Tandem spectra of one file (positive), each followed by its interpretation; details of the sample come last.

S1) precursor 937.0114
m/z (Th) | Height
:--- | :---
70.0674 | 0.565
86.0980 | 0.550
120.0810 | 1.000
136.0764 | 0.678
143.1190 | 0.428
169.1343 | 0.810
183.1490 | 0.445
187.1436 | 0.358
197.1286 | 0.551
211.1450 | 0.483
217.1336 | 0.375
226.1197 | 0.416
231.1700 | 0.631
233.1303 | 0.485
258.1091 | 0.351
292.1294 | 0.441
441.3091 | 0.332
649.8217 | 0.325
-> By mass alone: 169.1343 C9H17N2O+, 143.1190 C7H15N2O+, 136.0764 C8H10NO+, 120.0810 C8H10N+. Formula: undetermined. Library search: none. Retention time: 318 s.

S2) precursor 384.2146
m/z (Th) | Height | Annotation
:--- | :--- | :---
86.0980 | 0.098 | 
104.1081 | 0.267 | C5H14NO+
125.0005 | 0.169 | C2H6O4P+
127.1092 | 0.030 | 
184.0734 | 1.000 | C5H15NO4P+
185.0758 | 0.055 | 
186.0756 | 0.032 | 
201.1464 | 0.143 | 
366.2040 | 0.045 | C16H33NO6P+ loss of H2O
384.2135 | 0.107 | C16H35NO7P+ (precursor)
-> Tentatively the lipid LPC 8:0 (C16H34NO7P, [M+H]+). Confidence 0.61. Retention time: 267 s.

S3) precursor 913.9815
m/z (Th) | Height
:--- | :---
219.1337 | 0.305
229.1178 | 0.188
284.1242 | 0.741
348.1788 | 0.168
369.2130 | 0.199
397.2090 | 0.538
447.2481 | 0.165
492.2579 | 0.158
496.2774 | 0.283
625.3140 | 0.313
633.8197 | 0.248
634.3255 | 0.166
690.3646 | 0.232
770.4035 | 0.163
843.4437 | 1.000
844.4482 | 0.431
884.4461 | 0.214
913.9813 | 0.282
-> Formula: undetermined. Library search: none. Retention time: 271 s.

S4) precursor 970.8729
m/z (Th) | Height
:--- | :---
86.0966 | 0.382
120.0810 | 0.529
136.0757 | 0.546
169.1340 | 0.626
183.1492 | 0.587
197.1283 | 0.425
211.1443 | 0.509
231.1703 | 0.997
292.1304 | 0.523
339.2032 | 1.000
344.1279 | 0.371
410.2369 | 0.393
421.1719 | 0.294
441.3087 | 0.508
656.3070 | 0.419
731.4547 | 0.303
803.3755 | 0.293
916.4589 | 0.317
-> By mass alone: 120.0810 C8H10N+, 86.0966 C5H12N+. Formula: undetermined. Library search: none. Retention time: 332 s.

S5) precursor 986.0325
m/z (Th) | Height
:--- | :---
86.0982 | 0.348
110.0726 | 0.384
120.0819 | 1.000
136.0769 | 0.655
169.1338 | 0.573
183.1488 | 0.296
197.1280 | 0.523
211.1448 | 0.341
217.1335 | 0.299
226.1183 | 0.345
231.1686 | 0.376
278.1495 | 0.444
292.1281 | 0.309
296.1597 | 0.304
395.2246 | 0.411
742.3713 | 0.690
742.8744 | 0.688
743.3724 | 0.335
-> By mass alone: 136.0769 C8H10NO+, 120.0819 C8H10N+. Formula: undetermined. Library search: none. Retention time: 321 s.

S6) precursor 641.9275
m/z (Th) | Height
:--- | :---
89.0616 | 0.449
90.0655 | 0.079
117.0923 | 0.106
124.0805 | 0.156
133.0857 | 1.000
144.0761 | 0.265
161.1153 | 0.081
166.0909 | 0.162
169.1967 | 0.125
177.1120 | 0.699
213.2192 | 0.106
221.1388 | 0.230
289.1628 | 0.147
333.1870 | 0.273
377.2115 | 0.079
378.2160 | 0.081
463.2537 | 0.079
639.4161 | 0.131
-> By mass alone: 144.0761 C5H10N3O2+, 117.0923 C6H13O2+. Formula: undetermined. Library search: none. Retention time: 457 s.

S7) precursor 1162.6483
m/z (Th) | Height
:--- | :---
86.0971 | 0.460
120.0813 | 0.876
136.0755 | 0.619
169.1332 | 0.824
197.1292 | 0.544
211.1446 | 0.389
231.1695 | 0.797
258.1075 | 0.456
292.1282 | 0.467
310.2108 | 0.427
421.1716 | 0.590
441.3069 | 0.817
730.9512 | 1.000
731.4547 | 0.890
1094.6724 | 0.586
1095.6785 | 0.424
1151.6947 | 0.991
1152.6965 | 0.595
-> By mass alone: 120.0813 C8H10N+, 86.0971 C5H12N+. Formula: undetermined. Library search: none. Retention time: 309 s.

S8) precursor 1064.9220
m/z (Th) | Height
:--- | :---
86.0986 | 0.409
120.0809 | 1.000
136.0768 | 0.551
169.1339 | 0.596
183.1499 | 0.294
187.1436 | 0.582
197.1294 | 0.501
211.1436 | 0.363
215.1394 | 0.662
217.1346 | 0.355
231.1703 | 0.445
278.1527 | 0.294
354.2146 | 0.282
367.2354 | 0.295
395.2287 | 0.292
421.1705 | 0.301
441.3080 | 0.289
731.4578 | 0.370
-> By mass alone: 136.0768 C8H10NO+, 120.0809 C8H10N+. Formula: undetermined. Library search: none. Retention time: 321 s.

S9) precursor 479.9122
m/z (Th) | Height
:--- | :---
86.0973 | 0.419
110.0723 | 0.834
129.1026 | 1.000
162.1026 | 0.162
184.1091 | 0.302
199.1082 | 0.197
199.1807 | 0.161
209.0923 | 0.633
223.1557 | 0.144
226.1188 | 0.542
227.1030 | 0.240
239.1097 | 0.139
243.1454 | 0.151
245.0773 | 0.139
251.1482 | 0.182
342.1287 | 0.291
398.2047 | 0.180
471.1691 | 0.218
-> By mass alone: 162.1026 C9H12N3+, 86.0973 C5H12N+. Formula: undetermined. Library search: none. Retention time: 193 s.

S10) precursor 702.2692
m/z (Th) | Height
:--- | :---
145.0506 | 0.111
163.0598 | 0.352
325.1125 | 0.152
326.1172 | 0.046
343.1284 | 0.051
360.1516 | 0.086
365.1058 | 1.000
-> Ranked ion formulas (unconfirmed): C42H40NO9+, score 0.09. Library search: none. Retention time: 45 s.

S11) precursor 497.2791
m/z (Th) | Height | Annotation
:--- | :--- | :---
273.1825 | 0.037 | C13H25N2O4+
285.1741 | 0.130 | C13H25N4OS+
303.1839 | 0.289 | 
304.1863 | 0.035 | 
321.1936 | 0.045 | C16H25N4O3+
385.1553 | 0.036 | C16H25N4O5S+
441.2168 | 0.241 | C20H33N4O5S+ loss of C4H8
442.2214 | 0.060 | 
497.2797 | 1.000 | C24H41N4O5S+ (precursor)
-> C24H41N4O5S+; most likely C24H40N4O5S as [M+H]+. No structure assigned. This scan alone may not settle the call. Confidence 0.75. Retention time: 490 s.
Structure candidates for C24H40N4O5S [M+H]+, most likely first: Cc1c(C)c(S(=O)(=O)NC(N)=NCCCC(N)C(=O)OC(C)(C)C)c(C)c2c1OC(C)(C)CC2 0.39; Cc1c(C)c(S(=O)(=O)NC(N)=NCCCCNC(=O)OC(C)(C)C)c(C)c2c1OC(C)(C)CC2 0.04; not listed 0.57

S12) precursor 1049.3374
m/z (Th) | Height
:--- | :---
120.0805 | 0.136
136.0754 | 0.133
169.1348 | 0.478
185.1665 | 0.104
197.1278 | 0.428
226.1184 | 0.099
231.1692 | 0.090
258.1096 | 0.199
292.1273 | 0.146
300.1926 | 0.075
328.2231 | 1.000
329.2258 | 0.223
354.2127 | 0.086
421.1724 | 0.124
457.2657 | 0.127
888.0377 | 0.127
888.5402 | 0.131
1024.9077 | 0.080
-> By mass alone: 169.1348 C9H17N2O+, 120.0805 C8H10N+. Formula: undetermined. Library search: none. Retention time: 289 s.

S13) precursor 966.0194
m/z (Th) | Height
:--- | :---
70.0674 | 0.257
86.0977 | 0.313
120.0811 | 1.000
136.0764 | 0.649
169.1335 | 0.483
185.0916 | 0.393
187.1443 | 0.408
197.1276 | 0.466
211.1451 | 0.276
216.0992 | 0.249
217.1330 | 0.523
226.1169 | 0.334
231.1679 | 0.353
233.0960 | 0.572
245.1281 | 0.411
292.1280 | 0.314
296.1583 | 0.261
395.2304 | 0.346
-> By mass alone: 136.0764 C8H10NO+, 120.0811 C8H10N+. Formula: undetermined. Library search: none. Retention time: 325 s.

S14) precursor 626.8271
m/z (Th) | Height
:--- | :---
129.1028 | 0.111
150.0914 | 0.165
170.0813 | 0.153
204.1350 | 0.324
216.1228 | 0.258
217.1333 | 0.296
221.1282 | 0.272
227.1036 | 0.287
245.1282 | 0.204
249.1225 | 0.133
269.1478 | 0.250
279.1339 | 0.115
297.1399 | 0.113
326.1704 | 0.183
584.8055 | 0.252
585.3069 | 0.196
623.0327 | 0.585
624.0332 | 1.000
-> By mass alone: 129.1028 C6H13N2O+. Formula: undetermined. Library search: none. Retention time: 249 s.

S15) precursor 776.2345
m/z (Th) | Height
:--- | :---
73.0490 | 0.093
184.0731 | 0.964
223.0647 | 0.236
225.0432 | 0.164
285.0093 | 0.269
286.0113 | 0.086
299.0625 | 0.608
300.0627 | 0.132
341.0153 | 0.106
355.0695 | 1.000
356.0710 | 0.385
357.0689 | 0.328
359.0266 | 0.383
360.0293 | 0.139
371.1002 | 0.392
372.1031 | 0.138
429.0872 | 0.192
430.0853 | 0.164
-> Reads as siloxane background ion. Confidence 0.95. Retention time: 627 s.

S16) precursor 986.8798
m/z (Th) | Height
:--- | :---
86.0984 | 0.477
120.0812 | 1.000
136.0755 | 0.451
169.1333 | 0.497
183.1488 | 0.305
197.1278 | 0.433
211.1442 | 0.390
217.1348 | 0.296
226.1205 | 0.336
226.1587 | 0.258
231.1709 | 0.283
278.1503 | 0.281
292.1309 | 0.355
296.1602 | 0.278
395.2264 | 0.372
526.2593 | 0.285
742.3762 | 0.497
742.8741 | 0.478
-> By mass alone: 120.0812 C8H10N+. Formula: undetermined. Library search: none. Retention time: 324 s.

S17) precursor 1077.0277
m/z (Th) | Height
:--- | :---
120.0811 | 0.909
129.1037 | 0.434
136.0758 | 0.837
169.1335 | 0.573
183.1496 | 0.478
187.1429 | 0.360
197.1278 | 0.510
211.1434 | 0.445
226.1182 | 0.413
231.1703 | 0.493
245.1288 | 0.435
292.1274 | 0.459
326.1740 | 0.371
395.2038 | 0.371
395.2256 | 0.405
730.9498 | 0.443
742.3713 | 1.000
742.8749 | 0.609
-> By mass alone: 120.0811 C8H10N+. Formula: undetermined. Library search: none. Retention time: 319 s.

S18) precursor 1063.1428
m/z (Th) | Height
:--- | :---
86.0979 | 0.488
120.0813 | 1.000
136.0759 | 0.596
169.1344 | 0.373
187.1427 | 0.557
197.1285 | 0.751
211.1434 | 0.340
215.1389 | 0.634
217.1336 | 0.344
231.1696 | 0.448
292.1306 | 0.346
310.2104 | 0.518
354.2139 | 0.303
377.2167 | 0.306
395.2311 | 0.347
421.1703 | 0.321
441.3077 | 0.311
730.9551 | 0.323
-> By mass alone: 169.1344 C9H17N2O+, 120.0813 C8H10N+. Formula: undetermined. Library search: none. Retention time: 326 s.

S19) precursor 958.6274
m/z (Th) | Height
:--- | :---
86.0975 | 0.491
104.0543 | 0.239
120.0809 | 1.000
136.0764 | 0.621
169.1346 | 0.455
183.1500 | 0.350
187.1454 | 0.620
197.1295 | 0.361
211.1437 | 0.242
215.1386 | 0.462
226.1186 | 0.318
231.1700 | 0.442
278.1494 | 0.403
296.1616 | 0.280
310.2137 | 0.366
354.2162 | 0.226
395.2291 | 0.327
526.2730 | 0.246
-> By mass alone: 169.1346 C9H17N2O+, 136.0764 C8H10NO+, 120.0809 C8H10N+, 86.0975 C5H12N+. Formula: undetermined. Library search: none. Retention time: 324 s.

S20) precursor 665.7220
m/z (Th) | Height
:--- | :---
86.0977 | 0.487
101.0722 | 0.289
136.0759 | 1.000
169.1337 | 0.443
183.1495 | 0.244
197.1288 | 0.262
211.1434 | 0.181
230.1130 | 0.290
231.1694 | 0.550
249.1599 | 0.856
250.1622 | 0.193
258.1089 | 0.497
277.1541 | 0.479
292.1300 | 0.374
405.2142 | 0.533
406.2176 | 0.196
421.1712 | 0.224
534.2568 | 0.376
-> By mass alone: 101.0722 C4H9N2O+, 86.0977 C5H12N+. Formula: undetermined. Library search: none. Retention time: 296 s.

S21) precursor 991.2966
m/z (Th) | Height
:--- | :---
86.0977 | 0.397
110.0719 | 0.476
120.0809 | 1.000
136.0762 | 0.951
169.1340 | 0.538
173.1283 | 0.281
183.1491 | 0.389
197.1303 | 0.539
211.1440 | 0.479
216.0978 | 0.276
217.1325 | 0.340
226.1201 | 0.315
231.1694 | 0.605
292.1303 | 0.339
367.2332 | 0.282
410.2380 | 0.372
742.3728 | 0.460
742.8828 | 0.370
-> By mass alone: 120.0809 C8H10N+. Formula: undetermined. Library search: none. Retention time: 315 s.

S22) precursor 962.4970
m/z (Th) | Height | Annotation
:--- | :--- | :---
217.1339 | 0.144 | C13H17N2O+
227.1006 | 0.248 | 
245.1289 | 0.193 | C14H17N2O2+
268.1650 | 0.136 | 
298.1731 | 0.101 | 
326.1700 | 0.510 | 
471.2279 | 0.195 | 
473.2373 | 0.156 | 
548.2703 | 1.000 | 
549.2739 | 0.284 | 
570.2933 | 0.208 | 
695.3471 | 0.104 | 
740.3954 | 0.188 | 
741.4008 | 0.132 | 
792.3939 | 0.731 | 
793.3997 | 0.320 | 
887.4636 | 0.136 | C46H63N8O10+ loss of C2H5NO2
962.4956 | 0.656 | C48H68N9O12+ (precursor)
-> C48H68N9O12+; most likely C48H67N9O12 as [M+H]+. No structure assigned. Class: Carboxylic acids and derivatives. Confidence 0.85. Retention time: 272 s.
Structure candidates for C48H67N9O12 [M+H]+, most likely first: CC(NC(=O)C(N)C(C)C)C(=O)N1CCCC1C(=O)NC(Cc1ccccc1)C(=O)N1CCCC1C(=O)NC(CCC(=O)O)C(=O)NC(C(=O)NC(Cc1ccccc1)C(=O)NCC(=O)O)C(C)C (in silico) 0.14; not listed 0.86

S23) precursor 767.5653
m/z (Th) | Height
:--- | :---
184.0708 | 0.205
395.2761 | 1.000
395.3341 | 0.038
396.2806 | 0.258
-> Ion formula probably C42H80NaO10+. Confidence 0.74. Retention time: 532 s.

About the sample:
Source given for the study: food metagenome
MS platform: maXis
Extract: ethanol
Material: yogurt
Method: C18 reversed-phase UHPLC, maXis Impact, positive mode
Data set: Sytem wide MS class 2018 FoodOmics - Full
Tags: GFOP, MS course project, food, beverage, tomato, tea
